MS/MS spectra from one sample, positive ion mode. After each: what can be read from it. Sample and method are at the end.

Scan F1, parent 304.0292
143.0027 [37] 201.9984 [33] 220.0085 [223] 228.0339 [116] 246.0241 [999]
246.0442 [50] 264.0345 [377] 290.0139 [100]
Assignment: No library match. Tentative formulas, best first: C15H12ClNO2P+ (score 0.22, explains 85%). It comes off at 424 s.

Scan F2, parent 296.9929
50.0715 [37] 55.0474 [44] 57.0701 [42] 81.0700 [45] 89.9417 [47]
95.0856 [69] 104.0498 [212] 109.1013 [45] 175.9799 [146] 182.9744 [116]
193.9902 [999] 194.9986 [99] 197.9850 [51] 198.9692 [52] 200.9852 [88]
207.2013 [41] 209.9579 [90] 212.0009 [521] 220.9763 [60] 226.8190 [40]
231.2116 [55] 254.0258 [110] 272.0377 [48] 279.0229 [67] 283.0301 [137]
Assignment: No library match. Formula: undetermined. By mass alone: 95.0856 C7H11+. It comes off at 423 s.

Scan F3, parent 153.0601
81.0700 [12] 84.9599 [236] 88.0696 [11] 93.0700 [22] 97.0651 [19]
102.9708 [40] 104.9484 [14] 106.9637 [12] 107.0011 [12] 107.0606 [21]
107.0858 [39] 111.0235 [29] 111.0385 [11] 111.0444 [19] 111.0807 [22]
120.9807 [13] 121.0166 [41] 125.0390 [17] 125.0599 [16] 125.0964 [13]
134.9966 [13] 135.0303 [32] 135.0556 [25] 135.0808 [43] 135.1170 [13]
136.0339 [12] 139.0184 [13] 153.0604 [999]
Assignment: Tentative composition C5H6N5O+. What was isolated is the M+1 isotope of that ion. It comes off at 135 s.

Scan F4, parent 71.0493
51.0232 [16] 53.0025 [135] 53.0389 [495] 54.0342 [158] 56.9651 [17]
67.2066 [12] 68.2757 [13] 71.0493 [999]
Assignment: Ion C4H7O+, likely [M+H]+ of C4H6O; structure open. Confidence 0.84. It comes off at 240 s.
Ranked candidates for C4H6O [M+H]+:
Methyl vinyl ketone, C=CC(C)=O, p=29%
Methacrolein, C=C(C)C=O, p=6%
none of these, p=65%
Peak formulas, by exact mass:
71.0493: precursor
53.0389: C4H5+ loss of H2O

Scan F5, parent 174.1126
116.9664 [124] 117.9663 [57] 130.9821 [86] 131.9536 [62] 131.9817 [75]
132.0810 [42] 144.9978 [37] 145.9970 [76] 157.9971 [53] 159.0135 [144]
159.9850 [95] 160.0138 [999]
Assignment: Tentative composition C8H16NO3+. Another ion of the same compound would help confirm this. Some main peaks are unassigned, so the spectrum may be mixed. It comes off at 523 s.

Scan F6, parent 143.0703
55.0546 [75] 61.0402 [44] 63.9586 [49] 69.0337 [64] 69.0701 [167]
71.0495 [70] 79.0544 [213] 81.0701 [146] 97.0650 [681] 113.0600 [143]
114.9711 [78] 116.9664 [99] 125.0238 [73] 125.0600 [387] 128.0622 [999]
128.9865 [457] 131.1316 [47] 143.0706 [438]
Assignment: The ion is C7H11O3+. Confidence 0.99. It comes off at 411 s.
Peak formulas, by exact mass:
143.0706: precursor
125.0600: C7H9O2+ loss of H2O
113.0600: C6H9O2+ loss of CH2O
97.0650: C6H9O+ loss of CH2O2
81.0701: C6H9+ loss of CH2O3
79.0544: C6H7+ loss of CH2O2 + H2O
71.0495: C4H7O+ loss of C3H4O2
69.0701: C5H9+ loss of C2H2O3
69.0337: C4H5O+ loss of C3H6O2
55.0546: C4H7+ loss of C3H4O3

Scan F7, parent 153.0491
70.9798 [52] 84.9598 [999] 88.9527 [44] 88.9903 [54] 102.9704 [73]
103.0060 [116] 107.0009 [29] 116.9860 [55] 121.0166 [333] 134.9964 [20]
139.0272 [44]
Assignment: Tentative composition C6H6N3O2+. What was isolated is the M+1 isotope of that ion. It comes off at 103 s.

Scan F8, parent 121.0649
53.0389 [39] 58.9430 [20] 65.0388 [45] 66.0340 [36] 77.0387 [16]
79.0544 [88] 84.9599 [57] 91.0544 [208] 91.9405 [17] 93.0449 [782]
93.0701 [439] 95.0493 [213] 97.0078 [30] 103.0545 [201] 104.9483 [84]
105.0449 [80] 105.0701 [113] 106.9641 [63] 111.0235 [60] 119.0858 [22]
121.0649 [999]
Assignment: The ion is C8H9O+. It comes off at 166 s.

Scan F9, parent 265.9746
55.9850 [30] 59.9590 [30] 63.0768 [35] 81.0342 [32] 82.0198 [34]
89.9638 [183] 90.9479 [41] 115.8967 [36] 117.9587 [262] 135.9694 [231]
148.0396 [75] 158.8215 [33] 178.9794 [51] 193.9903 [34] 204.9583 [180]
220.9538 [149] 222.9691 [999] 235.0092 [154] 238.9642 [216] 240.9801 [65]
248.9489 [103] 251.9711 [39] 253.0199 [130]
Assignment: Likely inorganic or metal-containing ion. Confidence 0.65. It comes off at 423 s.

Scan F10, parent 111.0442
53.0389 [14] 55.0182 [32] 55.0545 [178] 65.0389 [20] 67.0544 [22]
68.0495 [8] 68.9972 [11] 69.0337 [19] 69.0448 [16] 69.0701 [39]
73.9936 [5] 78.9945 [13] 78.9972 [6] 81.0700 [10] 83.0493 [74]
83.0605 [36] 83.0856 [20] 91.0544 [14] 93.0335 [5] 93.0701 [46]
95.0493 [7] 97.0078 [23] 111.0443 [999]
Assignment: Ion C6H7O2+, likely [M+H]+ of C6H6O2; structure open. Confidence 0.80. It comes off at 260 s.
Ranked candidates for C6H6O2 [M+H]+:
Resorcinol, Oc1cccc(O)c1, p=6%
Hydroquinone, Oc1ccc(O)cc1, p=6%
none of these, p=88%
Peak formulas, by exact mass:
111.0443: precursor
83.0493: C5H7O+ loss of CO
69.0337: C4H5O+ loss of C2H2O
68.9972: C3HO2+ loss of C3H6
67.0544: C5H7+ loss of CO2
65.0389: C5H5+ loss of CH2O2
55.0545: C4H7+ loss of C2O2
55.0182: C3H3O+ loss of C3H4O
53.0389: C4H5+ loss of C2H2O2

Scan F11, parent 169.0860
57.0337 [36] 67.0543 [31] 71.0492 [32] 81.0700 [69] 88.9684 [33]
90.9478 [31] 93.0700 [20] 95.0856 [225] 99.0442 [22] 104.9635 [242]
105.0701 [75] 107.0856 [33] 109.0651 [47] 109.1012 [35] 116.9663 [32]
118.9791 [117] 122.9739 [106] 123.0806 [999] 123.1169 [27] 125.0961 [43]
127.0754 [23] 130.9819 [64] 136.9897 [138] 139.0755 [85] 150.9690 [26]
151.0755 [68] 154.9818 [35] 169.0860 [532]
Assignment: Ion C9H13O3+, likely [M+H]+ of C9H12O3; structure open. Confidence 0.84. It comes off at 477 s.
Peak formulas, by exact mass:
169.0860: precursor
151.0755: C9H11O2+ loss of H2O
139.0755: C8H11O2+ loss of CH2O
125.0961: C8H13O+ loss of CO2
123.0806: C8H11O+ loss of CH2O2
109.0651: C7H9O+ loss of C2H4O2
105.0701: C8H9+ loss of CH2O2 + H2O
95.0856: C7H11+ loss of C2H2O3
81.0700: C6H9+ loss of C3H4O3

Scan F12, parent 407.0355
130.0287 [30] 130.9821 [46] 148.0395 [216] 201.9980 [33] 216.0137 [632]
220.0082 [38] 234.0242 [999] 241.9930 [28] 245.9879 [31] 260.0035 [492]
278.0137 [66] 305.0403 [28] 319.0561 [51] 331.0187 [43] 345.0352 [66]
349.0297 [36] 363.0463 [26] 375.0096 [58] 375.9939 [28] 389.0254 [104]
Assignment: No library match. Tentative formulas, best first: C16H11N2O11+ (score 0.51, explains 97%). If C16H11N2O11+: assigned ions: 389.0254 C16H9N2O10+, 345.0352 C15H9N2O8+, 319.0561 C14H11N2O7+, 260.0035 C8H6NO9+, 216.0137 C7H6NO7+, 148.0395 C8H6NO2+. Mass differences fit H2O to 389.0254. It comes off at 424 s.

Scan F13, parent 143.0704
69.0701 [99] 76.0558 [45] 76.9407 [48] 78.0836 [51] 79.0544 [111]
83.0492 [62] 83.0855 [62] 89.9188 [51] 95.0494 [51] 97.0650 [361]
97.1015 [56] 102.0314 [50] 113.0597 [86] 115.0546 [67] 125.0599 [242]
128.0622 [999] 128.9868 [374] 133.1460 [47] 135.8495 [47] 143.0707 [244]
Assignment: The ion is C7H11O3+. It comes off at 476 s.

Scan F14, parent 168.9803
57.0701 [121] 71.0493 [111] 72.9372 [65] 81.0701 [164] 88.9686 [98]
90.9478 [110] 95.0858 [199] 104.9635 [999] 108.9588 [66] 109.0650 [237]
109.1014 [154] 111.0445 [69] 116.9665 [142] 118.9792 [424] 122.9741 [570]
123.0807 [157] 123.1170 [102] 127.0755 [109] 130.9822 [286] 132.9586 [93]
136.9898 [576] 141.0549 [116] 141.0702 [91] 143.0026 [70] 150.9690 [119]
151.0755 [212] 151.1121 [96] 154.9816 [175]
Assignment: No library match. Tentative formulas, best first: C3H5O6S+ (score 0.77, explains 37%). If C3H5O6S+: main product ions: 150.9690 C3H3O5S+, 132.9586 C3HO4S+, 122.9741 C2H3O4S+, 108.9588 CHO4S+, 104.9635 C2HO3S+, 88.9686 C2HO2S+. Mass differences fit H2O to 150.9690, CH2O2 to 122.9741, CH2O2 + H2O to 104.9635. It comes off at 465 s.

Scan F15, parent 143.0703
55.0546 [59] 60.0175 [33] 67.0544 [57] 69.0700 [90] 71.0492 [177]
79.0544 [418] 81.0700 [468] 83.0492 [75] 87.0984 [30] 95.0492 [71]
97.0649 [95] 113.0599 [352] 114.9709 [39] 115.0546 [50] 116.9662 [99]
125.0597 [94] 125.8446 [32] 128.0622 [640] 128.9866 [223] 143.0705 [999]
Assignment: The ion is C7H11O3+. Confidence 0.99. It comes off at 347 s.
Peak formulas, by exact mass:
143.0705: precursor
125.0597: C7H9O2+ loss of H2O
113.0599: C6H9O2+ loss of CH2O
97.0649: C6H9O+ loss of CH2O2
95.0492: C6H7O+ loss of CH4O2
83.0492: C5H7O+ loss of C2H4O2
81.0700: C6H9+ loss of CH2O3
79.0544: C6H7+ loss of CH2O2 + H2O
71.0492: C4H7O+ loss of C3H4O2
69.0700: C5H9+ loss of C2H2O3
67.0544: C5H7+ loss of C2H4O3
55.0546: C4H7+ loss of C3H4O3

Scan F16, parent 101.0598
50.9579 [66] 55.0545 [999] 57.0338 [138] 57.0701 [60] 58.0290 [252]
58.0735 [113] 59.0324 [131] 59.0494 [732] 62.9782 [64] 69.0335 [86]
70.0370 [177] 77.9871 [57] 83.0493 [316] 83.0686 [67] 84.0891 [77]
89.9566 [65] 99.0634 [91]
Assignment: Tentative composition C5H9O2+. Possibly formed in the source. Confidence 0.90. It comes off at 259 s.
Peak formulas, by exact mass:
83.0493: C5H7O+ loss of H2O
69.0335: C4H5O+ loss of CH4O
59.0494: C3H7O+ loss of C2H2O
57.0701: C4H9+ loss of CO2
57.0338: C3H5O+ loss of C2H4O
55.0545: C4H7+ loss of CH2O2

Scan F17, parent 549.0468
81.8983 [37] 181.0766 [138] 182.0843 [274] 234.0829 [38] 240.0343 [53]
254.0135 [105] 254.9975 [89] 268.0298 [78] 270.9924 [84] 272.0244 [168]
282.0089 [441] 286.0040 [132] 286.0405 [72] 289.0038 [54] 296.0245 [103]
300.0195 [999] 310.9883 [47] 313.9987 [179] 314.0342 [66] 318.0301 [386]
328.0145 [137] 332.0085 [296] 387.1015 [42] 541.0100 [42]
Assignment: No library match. Tentative formulas, best first: C18H17N2O18+ (score 0.16, explains 100%). It comes off at 427 s.

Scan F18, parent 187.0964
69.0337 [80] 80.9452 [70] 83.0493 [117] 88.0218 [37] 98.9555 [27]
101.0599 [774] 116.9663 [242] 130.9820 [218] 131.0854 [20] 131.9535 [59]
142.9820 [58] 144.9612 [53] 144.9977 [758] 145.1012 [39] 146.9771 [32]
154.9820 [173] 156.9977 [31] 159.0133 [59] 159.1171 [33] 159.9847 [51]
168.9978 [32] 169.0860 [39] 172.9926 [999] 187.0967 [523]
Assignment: Tentative composition C9H15O4+. This spectrum alone may not be enough to confirm it. Some main peaks are unassigned, so the spectrum may be mixed. It comes off at 387 s.

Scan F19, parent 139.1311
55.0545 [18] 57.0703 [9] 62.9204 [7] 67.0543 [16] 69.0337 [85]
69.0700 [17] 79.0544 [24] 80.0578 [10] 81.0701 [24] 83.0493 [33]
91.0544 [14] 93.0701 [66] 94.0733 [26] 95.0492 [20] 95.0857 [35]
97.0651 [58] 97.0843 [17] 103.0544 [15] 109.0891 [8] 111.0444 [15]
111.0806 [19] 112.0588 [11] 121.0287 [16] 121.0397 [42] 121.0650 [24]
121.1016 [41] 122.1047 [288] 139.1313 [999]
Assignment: The ion is C9H16N+. What was isolated is the M+1 isotope of that ion. It comes off at 300 s.

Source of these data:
Instrument: Q Exactive HF
Material: river surface water
Setting: river, Luxembourg monitoring
Method: LC-HRMS Q Exactive HF, positive mode
Extract: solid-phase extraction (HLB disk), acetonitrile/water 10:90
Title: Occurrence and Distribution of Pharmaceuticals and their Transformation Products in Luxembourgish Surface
